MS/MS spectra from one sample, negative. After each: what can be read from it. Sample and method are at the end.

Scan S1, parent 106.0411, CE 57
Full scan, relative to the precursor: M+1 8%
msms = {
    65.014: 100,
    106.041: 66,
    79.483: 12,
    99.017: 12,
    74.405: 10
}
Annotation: The ion is C5H4N3-. Possibly formed in the source. Eluted at 65 s.
Peak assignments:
- 106.041 precursor
- 65.014 C3HN2- (C2H3N lost)

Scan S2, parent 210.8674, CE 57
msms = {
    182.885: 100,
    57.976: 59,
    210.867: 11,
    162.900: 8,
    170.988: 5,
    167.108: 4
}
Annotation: Likely inorganic or metal-containing ion. Eluted at 67 s.

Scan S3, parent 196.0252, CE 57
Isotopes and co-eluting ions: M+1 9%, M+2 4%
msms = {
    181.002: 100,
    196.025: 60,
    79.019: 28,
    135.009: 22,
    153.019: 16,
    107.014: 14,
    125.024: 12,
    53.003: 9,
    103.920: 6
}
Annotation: Likely 5-Nitrovanillin, COc1cc(C=O)cc([N+](=O)[O-])c1O (C8H7NO5, [M-H]-). Eluted at 69 s.
Peak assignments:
- 196.025 precursor
- 153.019 C7H5O4- (HNCO lost)
- 125.024 C6H5O3- (C2HNO2 lost)
- 79.019 C5H3O-
- 53.003 C3HO-
Possible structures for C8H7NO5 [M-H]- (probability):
- 0.74 5-Nitrovanillin, COc1cc(C=O)cc([N+](=O)[O-])c1O
- 0.26 none of these

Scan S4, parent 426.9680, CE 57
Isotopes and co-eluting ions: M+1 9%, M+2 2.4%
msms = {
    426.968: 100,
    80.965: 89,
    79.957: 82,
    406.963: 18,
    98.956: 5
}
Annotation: Likely inorganic or metal-containing ion. Eluted at 69 s.

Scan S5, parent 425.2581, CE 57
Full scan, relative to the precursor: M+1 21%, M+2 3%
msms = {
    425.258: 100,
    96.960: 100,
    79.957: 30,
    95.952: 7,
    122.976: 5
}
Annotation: Tentatively 2-[2-(2-tetradecoxyethoxy)ethoxy]ethyl hydrogen sulfate, CCCCCCCCCCCCCCOCCOCCOCCOS(=O)(=O)O or a related isomer (C20H42O7S, [M-H]-). Eluted at 70 s.
Peak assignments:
- 425.258 precursor
- 122.976 C2H3O4S-
- 96.960 HO4S-
Possible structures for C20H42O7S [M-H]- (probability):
- 0.51 2-[2-(2-tetradecoxyethoxy)ethoxy]ethyl hydrogen sulfate, CCCCCCCCCCCCCCOCCOCCOCCOS(=O)(=O)O
- 0.49 none of these

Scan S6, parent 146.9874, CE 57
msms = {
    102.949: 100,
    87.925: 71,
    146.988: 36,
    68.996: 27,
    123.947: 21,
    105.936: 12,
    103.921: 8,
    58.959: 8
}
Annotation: Likely inorganic or metal-containing ion. The spectrum may be mixed. Eluted at 74 s.

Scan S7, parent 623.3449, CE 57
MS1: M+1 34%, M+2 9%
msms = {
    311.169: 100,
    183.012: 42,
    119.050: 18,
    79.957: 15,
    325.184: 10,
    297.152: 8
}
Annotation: Tentative composition C34H55O6S2-. Another ion of the same compound would help confirm this. Eluted at 77 s.
Peak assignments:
- 325.184 C18H29O3S-
- 311.169 C17H27O3S-
- 297.152 C16H25O3S-
- 183.012 C8H7O3S-
- 119.050 C8H7O-

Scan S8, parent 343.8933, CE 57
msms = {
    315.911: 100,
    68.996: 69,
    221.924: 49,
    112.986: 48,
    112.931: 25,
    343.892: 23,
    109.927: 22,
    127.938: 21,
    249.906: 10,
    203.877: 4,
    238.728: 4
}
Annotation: Likely inorganic or metal-containing ion. Eluted at 79 s.

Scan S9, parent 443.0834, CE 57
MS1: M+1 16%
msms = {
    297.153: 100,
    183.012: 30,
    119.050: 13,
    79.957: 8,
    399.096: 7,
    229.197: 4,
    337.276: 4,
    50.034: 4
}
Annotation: Formula: undetermined. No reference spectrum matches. Eluted at 80 s.

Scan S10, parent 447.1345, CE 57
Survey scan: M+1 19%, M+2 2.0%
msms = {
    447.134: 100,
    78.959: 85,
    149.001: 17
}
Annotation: Tentative composition C19H29O8P2-. Eluted at 84 s.
Peak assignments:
- 447.134 precursor
- 149.001 C4H6O4P-
- 78.959 O3P-
Possible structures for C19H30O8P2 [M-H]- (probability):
- 0.47 CC(C)(C)c1ccc(OP2(=O)OCC3(COP(=O)(O)OC3)CO2)c(C(C)(C)C)c1
- 0.53 none of these

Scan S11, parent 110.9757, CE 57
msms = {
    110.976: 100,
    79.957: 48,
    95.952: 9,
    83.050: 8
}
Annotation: Probably not a sample metabolite as such: magnesium adduct ion, MgC3H3OS-. Eluted at 100 s.

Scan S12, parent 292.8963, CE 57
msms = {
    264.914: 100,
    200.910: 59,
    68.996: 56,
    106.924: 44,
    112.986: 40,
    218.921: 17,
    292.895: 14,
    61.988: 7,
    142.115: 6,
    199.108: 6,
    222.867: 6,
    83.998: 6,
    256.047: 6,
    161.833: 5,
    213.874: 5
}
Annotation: Likely inorganic or metal-containing ion. Eluted at 102 s.

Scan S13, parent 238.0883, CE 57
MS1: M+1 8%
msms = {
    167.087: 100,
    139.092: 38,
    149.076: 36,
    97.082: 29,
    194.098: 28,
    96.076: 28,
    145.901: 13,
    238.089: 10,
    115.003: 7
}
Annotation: Mass differences fit CO2 to 194.098. Formula: undetermined. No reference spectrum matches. Eluted at 114 s.

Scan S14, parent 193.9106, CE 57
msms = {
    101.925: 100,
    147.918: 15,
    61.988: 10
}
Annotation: Likely inorganic or metal-containing ion. Eluted at 114 s.

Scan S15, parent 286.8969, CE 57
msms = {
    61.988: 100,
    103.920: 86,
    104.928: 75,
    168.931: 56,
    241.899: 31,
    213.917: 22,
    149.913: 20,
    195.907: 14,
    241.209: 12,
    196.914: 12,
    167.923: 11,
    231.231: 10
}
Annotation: Likely inorganic or metal-containing ion. Eluted at 128 s.

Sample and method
MS platform: Thermo Q Exactive HF hybrid Orbitrap
Run type: blank
Data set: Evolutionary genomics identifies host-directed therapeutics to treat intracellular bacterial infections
